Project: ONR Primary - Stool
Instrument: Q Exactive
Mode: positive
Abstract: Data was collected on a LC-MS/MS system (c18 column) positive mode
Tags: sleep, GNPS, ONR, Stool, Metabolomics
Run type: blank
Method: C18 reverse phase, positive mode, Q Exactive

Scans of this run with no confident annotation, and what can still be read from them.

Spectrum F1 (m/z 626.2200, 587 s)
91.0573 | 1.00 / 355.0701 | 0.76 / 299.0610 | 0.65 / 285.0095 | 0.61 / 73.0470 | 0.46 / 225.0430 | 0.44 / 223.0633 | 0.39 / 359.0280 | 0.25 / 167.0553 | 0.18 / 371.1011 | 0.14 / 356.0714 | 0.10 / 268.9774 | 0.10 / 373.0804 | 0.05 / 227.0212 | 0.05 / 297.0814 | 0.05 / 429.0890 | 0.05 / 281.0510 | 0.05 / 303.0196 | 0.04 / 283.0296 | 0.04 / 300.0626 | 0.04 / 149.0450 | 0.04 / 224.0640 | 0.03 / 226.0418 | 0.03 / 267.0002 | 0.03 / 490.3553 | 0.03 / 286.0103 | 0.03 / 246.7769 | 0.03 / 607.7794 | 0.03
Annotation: Likely siloxane background ion.

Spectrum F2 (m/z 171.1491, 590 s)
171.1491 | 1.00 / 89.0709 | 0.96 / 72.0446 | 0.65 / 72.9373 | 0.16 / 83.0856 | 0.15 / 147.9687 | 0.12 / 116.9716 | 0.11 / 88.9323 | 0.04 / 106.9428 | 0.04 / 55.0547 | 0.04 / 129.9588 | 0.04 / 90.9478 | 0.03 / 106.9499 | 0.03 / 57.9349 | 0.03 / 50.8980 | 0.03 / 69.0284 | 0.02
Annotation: Fragment formulas: 89.0709 C3H9N2O+, 83.0856 C6H11+, 72.0446 C3H6NO+. [M+H]+ of C9H18N2O; best candidate, uncertain: 3-Cyclohexyl-1,1-dimethylurea, CN(C)C(=O)NC1CCCCC1.
Candidates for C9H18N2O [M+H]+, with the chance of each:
  3-Cyclohexyl-1,1-dimethylurea, CN(C)C(=O)NC1CCCCC1 0.58
  not listed 0.42

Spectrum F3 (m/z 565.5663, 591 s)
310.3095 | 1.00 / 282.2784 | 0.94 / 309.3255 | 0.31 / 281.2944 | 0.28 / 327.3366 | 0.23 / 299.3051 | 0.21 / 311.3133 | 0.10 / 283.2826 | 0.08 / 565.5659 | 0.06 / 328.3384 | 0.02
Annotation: [M+H]+ of C36H72N2O2; probably N-[2-(hexadecanoylamino)ethyl]octadecanamide, CCCCCCCCCCCCCCCCCC(=O)NCCNC(=O)CCCCCCCCCCCCCCC or a near isomer. Class: Fatty Acyls.
Candidates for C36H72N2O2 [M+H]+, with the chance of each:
  N-[2-(hexadecanoylamino)ethyl]octadecanamide, CCCCCCCCCCCCCCCCCC(=O)NCCNC(=O)CCCCCCCCCCCCCCC 0.73
  not listed 0.27

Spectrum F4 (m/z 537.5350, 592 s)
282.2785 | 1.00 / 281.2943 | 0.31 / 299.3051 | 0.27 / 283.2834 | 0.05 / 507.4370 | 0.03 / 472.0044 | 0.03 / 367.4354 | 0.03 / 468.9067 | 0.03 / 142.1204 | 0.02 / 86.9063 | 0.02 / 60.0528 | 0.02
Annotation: Tentatively N-[2-(hexadecanoylamino)ethyl]hexadecanamide, CCCCCCCCCCCCCCCC(=O)NCCNC(=O)CCCCCCCCCCCCCCC or a related isomer (C34H68N2O2, [M+H]+).
Candidates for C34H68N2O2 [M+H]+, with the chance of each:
  N-[2-(hexadecanoylamino)ethyl]hexadecanamide, CCCCCCCCCCCCCCCC(=O)NCCNC(=O)CCCCCCCCCCCCCCC 0.67
  not listed 0.33

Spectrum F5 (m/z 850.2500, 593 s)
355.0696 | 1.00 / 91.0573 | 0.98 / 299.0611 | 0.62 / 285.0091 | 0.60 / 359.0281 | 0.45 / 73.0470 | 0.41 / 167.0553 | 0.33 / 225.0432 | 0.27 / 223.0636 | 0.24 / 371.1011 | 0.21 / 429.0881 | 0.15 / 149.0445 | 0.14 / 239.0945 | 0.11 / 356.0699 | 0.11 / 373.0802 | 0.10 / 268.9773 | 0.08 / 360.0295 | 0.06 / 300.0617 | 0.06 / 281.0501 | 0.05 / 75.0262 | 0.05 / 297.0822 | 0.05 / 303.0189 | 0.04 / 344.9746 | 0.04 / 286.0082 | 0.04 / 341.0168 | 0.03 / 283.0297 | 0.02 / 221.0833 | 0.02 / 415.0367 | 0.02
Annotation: Likely siloxane background ion.

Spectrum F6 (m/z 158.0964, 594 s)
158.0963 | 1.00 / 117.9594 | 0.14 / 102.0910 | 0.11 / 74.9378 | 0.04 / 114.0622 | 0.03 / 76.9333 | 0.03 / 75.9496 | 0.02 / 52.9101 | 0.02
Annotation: Likely inorganic or metal-containing ion. This scan alone may not settle the call.

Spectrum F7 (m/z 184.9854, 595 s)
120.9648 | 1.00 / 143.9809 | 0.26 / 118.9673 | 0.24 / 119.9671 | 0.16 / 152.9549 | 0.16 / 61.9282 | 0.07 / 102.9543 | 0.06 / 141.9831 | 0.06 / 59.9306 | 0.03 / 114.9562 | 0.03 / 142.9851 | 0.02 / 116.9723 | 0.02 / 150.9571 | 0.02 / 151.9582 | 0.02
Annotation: Likely inorganic or metal-containing ion.

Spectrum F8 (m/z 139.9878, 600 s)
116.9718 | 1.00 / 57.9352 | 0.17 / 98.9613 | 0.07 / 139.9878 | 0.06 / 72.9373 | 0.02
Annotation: Likely inorganic or metal-containing ion.

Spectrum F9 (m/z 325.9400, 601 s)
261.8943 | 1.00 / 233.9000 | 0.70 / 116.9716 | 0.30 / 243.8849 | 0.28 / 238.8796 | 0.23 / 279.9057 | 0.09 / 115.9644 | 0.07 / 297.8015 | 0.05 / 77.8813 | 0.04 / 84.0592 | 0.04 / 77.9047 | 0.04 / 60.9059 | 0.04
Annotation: Likely inorganic or metal-containing ion.

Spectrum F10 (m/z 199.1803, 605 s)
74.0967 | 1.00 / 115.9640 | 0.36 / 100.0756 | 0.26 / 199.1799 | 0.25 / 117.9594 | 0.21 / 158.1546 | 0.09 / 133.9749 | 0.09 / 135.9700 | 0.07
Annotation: Main product ions: 158.1546 C9H20NO+, 100.0756 C5H10NO+, 74.0967 C4H12N+. Ion C11H23N2O+, likely [M+H]+ of C11H22N2O; structure open.
Candidates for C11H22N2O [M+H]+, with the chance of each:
  3-cyclohexyl-1,1-diethylurea, CCN(CC)C(=O)NC1CCCCC1 0.46
  not listed 0.54

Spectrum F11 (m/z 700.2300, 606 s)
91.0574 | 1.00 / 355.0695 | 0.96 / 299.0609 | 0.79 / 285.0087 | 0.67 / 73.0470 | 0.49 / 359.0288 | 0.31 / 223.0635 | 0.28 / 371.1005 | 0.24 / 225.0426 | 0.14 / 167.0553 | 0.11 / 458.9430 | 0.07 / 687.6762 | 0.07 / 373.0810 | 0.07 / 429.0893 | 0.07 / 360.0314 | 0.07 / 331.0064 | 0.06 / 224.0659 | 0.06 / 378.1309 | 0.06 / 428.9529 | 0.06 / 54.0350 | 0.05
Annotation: Likely siloxane background ion.

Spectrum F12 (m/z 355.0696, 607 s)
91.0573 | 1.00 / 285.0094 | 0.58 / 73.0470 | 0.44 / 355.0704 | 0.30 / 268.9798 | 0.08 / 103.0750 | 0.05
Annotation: Likely siloxane background ion.

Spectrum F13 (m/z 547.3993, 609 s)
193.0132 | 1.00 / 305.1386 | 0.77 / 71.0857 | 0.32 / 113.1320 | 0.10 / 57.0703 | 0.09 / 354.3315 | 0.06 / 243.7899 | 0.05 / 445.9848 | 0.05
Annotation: Ion C33H55O6+, likely [M+H]+ of C33H54O6; structure open.
Candidates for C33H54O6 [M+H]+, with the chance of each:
  Tris(2-ethylhexyl)trimellitate, CCCCC(CC)COC(=O)c1ccc(C(=O)OCC(CC)CCCC)c(C(=O)OCC(CC)CCCC)c1 0.30
  tris(6-methylheptyl) benzene-1,2,4-tricarboxylate, CC(C)CCCCCOC(=O)c1ccc(C(=O)OCCCCCC(C)C)c(C(=O)OCCCCCC(C)C)c1 0.12
  trioctyl benzene-1,2,4-tricarboxylate, CCCCCCCCOC(=O)c1ccc(C(=O)OCCCCCCCC)c(C(=O)OCCCCCCCC)c1 0.11
  tris(2-ethylhexyl) benzene-1,2,3-tricarboxylate, CCCCC(CC)COC(=O)c1cccc(C(=O)OCC(CC)CCCC)c1C(=O)OCC(CC)CCCC 0.04
  tris(6-methylheptyl) benzene-1,2,3-tricarboxylate, CC(C)CCCCCOC(=O)c1cccc(C(=O)OCCCCCC(C)C)c1C(=O)OCCCCCC(C)C 0.04
  not listed 0.39

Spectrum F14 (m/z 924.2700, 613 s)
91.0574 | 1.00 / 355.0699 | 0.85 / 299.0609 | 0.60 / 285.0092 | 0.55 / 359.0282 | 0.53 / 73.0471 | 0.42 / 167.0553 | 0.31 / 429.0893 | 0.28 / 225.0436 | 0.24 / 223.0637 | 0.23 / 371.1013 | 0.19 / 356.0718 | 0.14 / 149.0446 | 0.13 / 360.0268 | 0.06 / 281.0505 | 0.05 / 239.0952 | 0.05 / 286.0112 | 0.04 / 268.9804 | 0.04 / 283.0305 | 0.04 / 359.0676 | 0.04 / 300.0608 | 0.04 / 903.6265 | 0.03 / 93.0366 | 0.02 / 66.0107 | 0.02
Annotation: Likely siloxane background ion.

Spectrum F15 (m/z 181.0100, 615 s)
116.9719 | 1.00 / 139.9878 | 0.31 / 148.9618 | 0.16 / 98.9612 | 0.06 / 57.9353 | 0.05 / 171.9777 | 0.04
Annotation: Likely inorganic or metal-containing ion.

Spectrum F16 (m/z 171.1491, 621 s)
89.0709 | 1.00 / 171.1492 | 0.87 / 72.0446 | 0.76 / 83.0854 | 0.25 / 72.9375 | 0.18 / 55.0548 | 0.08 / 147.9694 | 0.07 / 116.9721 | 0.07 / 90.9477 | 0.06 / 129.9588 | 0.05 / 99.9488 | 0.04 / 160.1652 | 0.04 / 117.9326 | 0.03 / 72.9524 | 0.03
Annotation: Peaks explained: 89.0709 C3H9N2O+, 72.0446 C3H6NO+. [M+H]+ of C9H18N2O; best candidate, uncertain: 3-Cyclohexyl-1,1-dimethylurea, CN(C)C(=O)NC1CCCCC1.
Candidates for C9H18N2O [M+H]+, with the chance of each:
  3-Cyclohexyl-1,1-dimethylurea, CN(C)C(=O)NC1CCCCC1 0.58
  not listed 0.42

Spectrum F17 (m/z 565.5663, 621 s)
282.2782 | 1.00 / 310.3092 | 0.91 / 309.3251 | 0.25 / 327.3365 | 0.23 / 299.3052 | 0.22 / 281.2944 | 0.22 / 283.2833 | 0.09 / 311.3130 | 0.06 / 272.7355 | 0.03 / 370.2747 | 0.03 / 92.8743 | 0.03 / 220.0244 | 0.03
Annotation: Fragment formulas: 327.3365 C20H43N2O+, 310.3092 C20H40NO+, 309.3251 C20H41N2+, 299.3052 C18H39N2O+, 282.2782 C18H36NO+, 281.2944 C18H37N2+. [M+H]+ of C36H72N2O2; probably N-[2-(hexadecanoylamino)ethyl]octadecanamide, CCCCCCCCCCCCCCCCCC(=O)NCCNC(=O)CCCCCCCCCCCCCCC or a near isomer. Class: Fatty Acyls.
Candidates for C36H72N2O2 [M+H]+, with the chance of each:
  N-[2-(hexadecanoylamino)ethyl]octadecanamide, CCCCCCCCCCCCCCCCCC(=O)NCCNC(=O)CCCCCCCCCCCCCCC 0.73
  not listed 0.27

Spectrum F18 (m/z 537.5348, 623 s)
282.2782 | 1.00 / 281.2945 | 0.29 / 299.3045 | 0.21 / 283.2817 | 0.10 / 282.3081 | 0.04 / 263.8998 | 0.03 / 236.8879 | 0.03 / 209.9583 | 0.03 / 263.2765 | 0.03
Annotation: Tentatively N-[2-(hexadecanoylamino)ethyl]hexadecanamide, CCCCCCCCCCCCCCCC(=O)NCCNC(=O)CCCCCCCCCCCCCCC or a related isomer (C34H68N2O2, [M+H]+).
Candidates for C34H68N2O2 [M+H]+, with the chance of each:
  N-[2-(hexadecanoylamino)ethyl]hexadecanamide, CCCCCCCCCCCCCCCC(=O)NCCNC(=O)CCCCCCCCCCCCCCC 0.68
  not listed 0.32

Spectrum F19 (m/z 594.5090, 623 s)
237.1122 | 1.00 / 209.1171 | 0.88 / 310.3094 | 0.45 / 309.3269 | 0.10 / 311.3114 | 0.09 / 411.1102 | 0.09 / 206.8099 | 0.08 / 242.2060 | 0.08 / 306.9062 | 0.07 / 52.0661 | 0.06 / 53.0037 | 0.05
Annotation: Tentative formulas, best first: C36H68NO5+ (score 0.67, explains 54%). If right, neutral C36H64O5, [M+NH4]+.
